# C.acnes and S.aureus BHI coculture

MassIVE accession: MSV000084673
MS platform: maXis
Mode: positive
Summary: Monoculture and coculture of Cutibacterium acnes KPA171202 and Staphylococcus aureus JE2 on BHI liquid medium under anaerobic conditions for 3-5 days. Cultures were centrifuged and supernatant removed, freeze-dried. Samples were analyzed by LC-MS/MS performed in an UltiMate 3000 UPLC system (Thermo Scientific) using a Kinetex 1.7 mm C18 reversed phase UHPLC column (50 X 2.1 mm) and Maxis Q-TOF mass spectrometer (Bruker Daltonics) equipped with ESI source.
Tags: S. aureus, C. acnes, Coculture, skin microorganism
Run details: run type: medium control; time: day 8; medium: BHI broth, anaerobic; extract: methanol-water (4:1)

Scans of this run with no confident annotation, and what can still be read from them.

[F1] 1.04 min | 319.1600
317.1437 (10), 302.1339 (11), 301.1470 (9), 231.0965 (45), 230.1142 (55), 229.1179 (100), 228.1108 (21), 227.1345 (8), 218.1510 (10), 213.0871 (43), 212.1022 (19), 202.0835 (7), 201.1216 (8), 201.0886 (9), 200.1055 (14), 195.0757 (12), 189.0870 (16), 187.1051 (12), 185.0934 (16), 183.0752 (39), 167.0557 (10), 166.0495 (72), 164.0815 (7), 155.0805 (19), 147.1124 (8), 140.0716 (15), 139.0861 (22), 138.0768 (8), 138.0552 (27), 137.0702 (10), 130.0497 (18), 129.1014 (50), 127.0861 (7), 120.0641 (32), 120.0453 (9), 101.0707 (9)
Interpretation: Fragments with one fitting formula: 147.1124 C6H15N2O2+, 139.0861 C7H11N2O+, 138.0768 C5H8N5+, 137.0702 C7H9N2O+, 130.0497 C5H8NO3+, 127.0861 C6H11N2O+, 101.0707 C4H9N2O+.

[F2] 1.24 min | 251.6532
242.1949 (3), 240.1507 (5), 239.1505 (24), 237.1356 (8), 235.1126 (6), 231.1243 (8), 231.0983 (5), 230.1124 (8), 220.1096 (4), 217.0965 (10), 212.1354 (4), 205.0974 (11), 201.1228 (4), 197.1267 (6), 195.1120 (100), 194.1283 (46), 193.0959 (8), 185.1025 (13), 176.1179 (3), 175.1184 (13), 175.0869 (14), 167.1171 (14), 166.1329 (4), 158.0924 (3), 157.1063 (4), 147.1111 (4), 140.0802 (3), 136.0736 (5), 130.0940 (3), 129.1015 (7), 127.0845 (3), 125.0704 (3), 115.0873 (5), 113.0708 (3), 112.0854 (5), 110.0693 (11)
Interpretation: Not annotated.

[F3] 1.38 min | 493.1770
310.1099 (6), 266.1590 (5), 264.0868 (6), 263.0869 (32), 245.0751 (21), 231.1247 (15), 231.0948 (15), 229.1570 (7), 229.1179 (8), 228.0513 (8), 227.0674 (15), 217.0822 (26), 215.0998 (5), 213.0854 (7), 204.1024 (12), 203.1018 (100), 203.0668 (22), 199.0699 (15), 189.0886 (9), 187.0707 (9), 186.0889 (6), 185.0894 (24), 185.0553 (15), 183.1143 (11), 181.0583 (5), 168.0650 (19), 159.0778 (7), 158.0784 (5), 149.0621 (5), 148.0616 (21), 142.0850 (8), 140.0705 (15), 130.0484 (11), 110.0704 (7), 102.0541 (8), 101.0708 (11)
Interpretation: Ion C18H29N4O12+, likely [M+H]+ of C18H28N4O12; structure open.
Structure candidates for C18H28N4O12 [M+H]+, most likely first: CC(O)C(N)C(=O)NC(CCC(=O)O)C(=O)NC(CC(=O)O)C(=O)NC(CCC(=O)O)C(=O)O (in silico) (0.12) | not listed (0.88)
Peak assignments: 101.0708: C4H9N2O+ | 102.0541: C4H8NO2+ | 110.0704: C5H8N3+ | 130.0484: C5H8NO3+ | 140.0705: C7H10NO2+ | 142.0850: C7H12NO2+ | 148.0616: C8H8N2O+• | 168.0650: C8H10NO3+ | 185.0553: C7H9N2O4+ | 187.0707: C7H11N2O4+ | 199.0699: C8H11N2O4+ | 203.1018: C8H15N2O4+ | 213.0854: C9H13N2O4+ | 227.0674: C12H9N3O2+• | 229.1179: C10H17N2O4+ | 229.1570: C16H21O+ | 231.1247: C14H17NO2+• | 245.0751: C9H13N2O6+ | 263.0869: C9H15N2O7+ | 266.1590: C11H24NO6+

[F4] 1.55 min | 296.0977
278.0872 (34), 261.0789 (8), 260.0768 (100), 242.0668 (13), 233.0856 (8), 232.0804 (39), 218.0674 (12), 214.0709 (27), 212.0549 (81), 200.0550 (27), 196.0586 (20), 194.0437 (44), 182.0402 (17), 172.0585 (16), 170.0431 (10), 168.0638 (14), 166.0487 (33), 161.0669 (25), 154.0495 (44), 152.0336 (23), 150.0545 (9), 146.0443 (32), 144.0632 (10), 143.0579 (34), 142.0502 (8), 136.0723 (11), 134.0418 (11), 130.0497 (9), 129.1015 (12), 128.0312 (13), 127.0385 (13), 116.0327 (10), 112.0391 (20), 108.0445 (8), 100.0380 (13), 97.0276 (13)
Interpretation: Ion C10H18NO9+, likely [M+H]+ of C10H17NO9; structure open.
Structure candidates for C10H17NO9 [M+H]+, most likely first: O=C(O)CC(NCC(=O)C(O)C(O)C(O)CO)C(=O)O (0.18) | not listed (0.82)
Peak assignments: 97.0276: C5H5O2+ | 100.0380: C4H6NO2+ | 108.0445: C6H6NO+ | 112.0391: C5H6NO2+ | 116.0327: C4H6NO3+ | 127.0385: C6H7O3+ | 130.0497: C5H8NO3+ | 142.0502: C6H8NO3+ | 146.0443: C5H8NO4+ | 150.0545: C8H8NO2+ | 152.0336: C7H6NO3+ | 154.0495: C7H8NO3+ | 166.0487: C8H8NO3+ | 168.0638: C8H10NO3+ | 170.0431: C7H8NO4+ | 194.0437: C9H8NO4+ | 196.0586: C9H10NO4+ | 200.0550: C8H10NO5+ (loss of C2H8O4) | 212.0549: C9H10NO5+ (loss of CH8O4) | 214.0709: C9H12NO5+ (loss of CH6O4) | 232.0804: C9H14NO6+ (loss of CH2O2 + H2O)

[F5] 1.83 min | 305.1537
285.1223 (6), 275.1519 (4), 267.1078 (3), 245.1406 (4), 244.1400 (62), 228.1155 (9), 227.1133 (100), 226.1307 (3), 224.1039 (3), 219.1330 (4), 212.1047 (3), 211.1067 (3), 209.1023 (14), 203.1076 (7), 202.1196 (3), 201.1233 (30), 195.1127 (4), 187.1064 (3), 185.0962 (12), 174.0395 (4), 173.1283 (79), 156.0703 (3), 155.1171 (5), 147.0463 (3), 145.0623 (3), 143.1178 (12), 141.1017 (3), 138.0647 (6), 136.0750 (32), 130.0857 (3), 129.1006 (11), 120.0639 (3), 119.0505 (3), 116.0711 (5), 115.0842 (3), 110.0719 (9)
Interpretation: Fragments with one fitting formula: 143.1178 C7H15N2O+.

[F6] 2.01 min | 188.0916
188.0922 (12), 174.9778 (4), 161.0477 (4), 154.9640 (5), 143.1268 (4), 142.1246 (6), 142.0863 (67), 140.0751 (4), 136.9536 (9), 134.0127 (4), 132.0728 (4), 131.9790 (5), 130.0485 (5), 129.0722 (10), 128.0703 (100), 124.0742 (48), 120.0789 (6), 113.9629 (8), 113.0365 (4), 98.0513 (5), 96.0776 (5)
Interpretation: Ion C8H14NO4+, likely [M+H]+ of C8H13NO4; structure open. A better scan would help confirm this.
Peak assignments: 124.0742: C7H10NO+ (loss of CH2O2 + H2O) | 128.0703: C6H10NO2+ (loss of C2H4O2) | 130.0485: C5H8NO3+ (loss of C3H6O) | 142.0863: C7H12NO2+ (loss of CH2O2) | 188.0922: precursor

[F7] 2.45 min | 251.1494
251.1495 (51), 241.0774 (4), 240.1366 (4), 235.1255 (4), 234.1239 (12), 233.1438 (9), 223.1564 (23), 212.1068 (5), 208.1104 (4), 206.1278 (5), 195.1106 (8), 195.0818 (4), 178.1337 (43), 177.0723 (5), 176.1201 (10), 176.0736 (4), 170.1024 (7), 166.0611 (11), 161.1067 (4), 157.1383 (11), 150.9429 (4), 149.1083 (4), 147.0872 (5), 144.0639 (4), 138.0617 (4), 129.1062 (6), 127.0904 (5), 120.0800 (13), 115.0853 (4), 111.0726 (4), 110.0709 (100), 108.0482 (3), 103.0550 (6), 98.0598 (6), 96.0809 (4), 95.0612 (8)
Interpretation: Tentative composition C12H19N4O2+.
Structure candidates, most likely first: Histidinyl-Leucine, CC(C)CC(NC(=O)C(N)Cc1c[nH]cn1)C(=O)O as [M+H-H2O]+ (0.14) | Cyclo(histidyl-leucyl), CC(C)CC1NC(=O)C(Cc2cnc[nH]2)NC1=O as [M+H]+ (0.04) | not listed (0.82)
Peak assignments: 98.0598: C5H8NO+ | 110.0709: C5H8N3+ | 120.0800: C8H10N+ | 147.0872: C4H11N4O2+ | 166.0611: C7H8N3O2+ (loss of C5H11N) | 178.1337: C10H16N3+ (loss of C2H3NO2) | 206.1278: C11H16N3O+ (loss of CH3NO) | 251.1495: precursor

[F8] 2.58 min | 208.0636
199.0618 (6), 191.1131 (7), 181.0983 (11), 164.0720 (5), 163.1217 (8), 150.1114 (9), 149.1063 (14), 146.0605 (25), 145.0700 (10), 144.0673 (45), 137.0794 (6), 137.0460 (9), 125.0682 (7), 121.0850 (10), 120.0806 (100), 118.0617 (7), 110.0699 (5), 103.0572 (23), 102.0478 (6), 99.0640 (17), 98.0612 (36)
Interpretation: Ion formula C7H14NO4S+; adduct and structure open. A better scan would help confirm this. Some main peaks are unassigned, so the spectrum may be mixed.

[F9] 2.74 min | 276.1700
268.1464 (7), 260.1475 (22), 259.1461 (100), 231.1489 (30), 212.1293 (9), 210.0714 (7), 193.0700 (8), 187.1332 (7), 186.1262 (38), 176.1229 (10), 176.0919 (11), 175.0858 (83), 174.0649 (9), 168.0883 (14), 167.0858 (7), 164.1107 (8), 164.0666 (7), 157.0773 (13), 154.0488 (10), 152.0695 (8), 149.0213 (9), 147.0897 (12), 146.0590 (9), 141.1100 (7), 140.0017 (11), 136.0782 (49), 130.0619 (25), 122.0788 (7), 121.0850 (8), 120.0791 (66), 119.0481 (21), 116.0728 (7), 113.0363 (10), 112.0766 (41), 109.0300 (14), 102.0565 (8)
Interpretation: Neutral losses: CH3NO to 231.1489.

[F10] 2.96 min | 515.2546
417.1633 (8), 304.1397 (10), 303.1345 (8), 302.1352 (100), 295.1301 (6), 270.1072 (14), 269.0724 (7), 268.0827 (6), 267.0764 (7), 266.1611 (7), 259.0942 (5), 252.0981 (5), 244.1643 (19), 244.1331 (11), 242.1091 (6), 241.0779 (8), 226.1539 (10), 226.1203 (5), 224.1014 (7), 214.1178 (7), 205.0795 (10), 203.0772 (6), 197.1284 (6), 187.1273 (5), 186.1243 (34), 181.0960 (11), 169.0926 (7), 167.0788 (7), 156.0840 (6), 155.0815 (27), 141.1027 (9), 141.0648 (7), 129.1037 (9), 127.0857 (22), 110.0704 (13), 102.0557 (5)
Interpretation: Fragments with one fitting formula: 141.0648 C6H9N2O2+, 110.0704 C5H8N3+.

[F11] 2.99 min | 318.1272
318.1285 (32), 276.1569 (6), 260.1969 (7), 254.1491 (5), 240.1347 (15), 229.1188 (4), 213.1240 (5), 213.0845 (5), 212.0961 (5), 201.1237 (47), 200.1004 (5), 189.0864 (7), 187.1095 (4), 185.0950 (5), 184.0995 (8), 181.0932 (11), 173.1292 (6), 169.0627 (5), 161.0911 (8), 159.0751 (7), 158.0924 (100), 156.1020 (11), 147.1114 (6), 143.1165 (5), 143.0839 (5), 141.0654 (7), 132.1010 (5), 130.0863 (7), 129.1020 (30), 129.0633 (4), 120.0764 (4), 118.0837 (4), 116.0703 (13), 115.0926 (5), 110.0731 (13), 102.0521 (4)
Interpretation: Fragments with one fitting formula: 161.0911 C6H13N2O3+, 159.0751 C6H11N2O3+, 147.1114 C6H15N2O2+, 141.0654 C6H9N2O2+, 130.0863 C6H12NO2+, 129.1020 C6H13N2O+, 116.0703 C5H10NO2+.

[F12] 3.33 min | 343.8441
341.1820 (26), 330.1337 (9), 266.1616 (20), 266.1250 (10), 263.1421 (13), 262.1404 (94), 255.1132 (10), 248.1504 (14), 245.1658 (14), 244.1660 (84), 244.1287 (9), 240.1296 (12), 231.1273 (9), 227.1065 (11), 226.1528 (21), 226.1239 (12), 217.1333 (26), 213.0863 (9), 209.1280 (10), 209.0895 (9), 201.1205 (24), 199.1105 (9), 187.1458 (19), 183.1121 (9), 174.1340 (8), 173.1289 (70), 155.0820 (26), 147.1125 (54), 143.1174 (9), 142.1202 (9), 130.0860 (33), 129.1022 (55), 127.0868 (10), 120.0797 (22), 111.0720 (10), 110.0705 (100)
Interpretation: Fragments with one fitting formula: 143.1174 C7H15N2O+, 130.0860 C6H12NO2+, 129.1022 C6H13N2O+, 120.0797 C8H10N+, 110.0705 C5H8N3+. Possible markers: 120.0797 (phenylalanine immonium), 110.0705 (histidine immonium).

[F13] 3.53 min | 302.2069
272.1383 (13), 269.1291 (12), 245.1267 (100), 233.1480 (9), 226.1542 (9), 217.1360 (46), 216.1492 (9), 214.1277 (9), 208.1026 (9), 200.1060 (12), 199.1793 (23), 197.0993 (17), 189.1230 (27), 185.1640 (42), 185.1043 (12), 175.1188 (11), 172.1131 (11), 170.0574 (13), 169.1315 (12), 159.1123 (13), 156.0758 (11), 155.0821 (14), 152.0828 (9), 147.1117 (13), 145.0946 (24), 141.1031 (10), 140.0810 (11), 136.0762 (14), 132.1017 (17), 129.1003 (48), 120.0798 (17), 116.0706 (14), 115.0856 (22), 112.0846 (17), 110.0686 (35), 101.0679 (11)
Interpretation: Fragments with one fitting formula: 159.1123 C7H15N2O2+, 156.0758 C6H10N3O2+, 147.1117 C6H15N2O2+, 140.0810 C6H10N3O+, 132.1017 C6H14NO2+, 120.0798 C8H10N+, 116.0706 C5H10NO2+, 115.0856 C5H11N2O+. Possible markers: 120.0798 (phenylalanine immonium).

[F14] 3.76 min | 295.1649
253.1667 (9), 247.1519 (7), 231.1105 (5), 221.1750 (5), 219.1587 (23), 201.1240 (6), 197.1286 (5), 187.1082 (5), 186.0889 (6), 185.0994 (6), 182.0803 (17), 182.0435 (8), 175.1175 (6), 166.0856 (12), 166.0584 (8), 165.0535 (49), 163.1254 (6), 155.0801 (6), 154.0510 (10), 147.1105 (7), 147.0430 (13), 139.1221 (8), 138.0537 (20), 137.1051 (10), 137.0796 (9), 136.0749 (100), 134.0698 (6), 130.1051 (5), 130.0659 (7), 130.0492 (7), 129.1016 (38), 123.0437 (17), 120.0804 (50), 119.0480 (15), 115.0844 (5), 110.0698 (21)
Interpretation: Ion C15H23N2O4+, likely [M+H]+ of C15H22N2O4; structure open.
Structure candidates for C15H22N2O4 [M+H]+, most likely first: 2-(6-aminohexanoylamino)-3-(4-hydroxyphenyl)propanoic acid, NCCCCCC(=O)NC(Cc1ccc(O)cc1)C(=O)O (0.42) | H-Leu-Tyr-OH, CC(C)CC(N)C(=O)NC(Cc1ccc(O)cc1)C(=O)O (0.06) | 2-(5-aminohexanoylamino)-3-(4-hydroxyphenyl)propanoic acid, CC(N)CCCC(=O)NC(Cc1ccc(O)cc1)C(=O)O (0.04) | not listed (0.48)
Peak assignments: 119.0480: C8H7O+ | 120.0804: C8H10N+ | 123.0437: C7H7O2+ | 129.1016: C6H13N2O+ | 130.0492: C5H8NO3+ | 136.0749: C8H10NO+ | 138.0537: C7H8NO2+ | 139.1221: C8H15N2+ | 147.0430: C9H7O2+ | 154.0510: C10H6N2+• | 155.0801: C7H11N2O2+ | 165.0535: C9H9O3+ | 166.0856: C9H12NO2+ | 182.0435: C8H8NO4+ | 182.0803: C9H12NO3+

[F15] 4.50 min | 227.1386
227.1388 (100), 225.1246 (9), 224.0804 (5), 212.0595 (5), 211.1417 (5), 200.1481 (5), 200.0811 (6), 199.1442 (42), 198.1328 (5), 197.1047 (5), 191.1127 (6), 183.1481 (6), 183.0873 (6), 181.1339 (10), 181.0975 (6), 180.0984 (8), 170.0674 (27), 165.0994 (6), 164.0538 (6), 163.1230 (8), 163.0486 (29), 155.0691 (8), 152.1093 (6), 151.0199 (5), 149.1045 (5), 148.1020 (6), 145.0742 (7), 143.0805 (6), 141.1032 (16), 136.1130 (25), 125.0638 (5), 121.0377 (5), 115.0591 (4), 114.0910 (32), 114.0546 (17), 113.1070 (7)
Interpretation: Ion C11H19N2O3+, likely [M+H]+ of C11H18N2O3; structure open.

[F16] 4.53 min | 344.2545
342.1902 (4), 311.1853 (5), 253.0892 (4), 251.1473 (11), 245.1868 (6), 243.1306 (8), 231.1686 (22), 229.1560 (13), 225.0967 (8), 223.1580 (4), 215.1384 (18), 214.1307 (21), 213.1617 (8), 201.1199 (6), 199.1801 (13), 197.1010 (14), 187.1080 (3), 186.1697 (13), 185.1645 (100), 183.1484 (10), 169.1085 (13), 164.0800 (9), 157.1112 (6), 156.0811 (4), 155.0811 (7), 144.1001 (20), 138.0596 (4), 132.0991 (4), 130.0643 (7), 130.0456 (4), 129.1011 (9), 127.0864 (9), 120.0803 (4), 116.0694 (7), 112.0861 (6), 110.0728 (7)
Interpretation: Tentative composition C17H34N3O4+. A better scan would help confirm this.
Structure candidates for C17H33N3O4 [M+H]+, most likely first: Leu-Val-Ile, CCC(C)C(NC(=O)C(NC(=O)C(N)CC(C)C)C(C)C)C(=O)O (0.04) | Val-Ile-Leu, CCC(C)C(NC(=O)C(N)C(C)C)C(=O)NC(CC(C)C)C(=O)O (0.04) | Ile-Val-Leu, CCC(C)C(N)C(=O)NC(C(=O)NC(CC(C)C)C(=O)O)C(C)C (0.03) | Val-Leu-Ile, CCC(C)C(NC(=O)C(CC(C)C)NC(=O)C(N)C(C)C)C(=O)O (0.03) | not listed (0.86)
Peak assignments: 112.0861: C5H10N3+ | 116.0694: C5H10NO2+ | 127.0864: C6H11N2O+ | 129.1011: C6H13N2O+ | 130.0643: C9H8N+ | 155.0811: C7H11N2O2+ | 183.1484: C10H19N2O+ | 185.1645: C10H21N2O+ | 199.1801: C11H23N2O+ | 215.1384: C10H19N2O3+ | 229.1560: C14H19N3+• | 231.1686: C11H23N2O3+
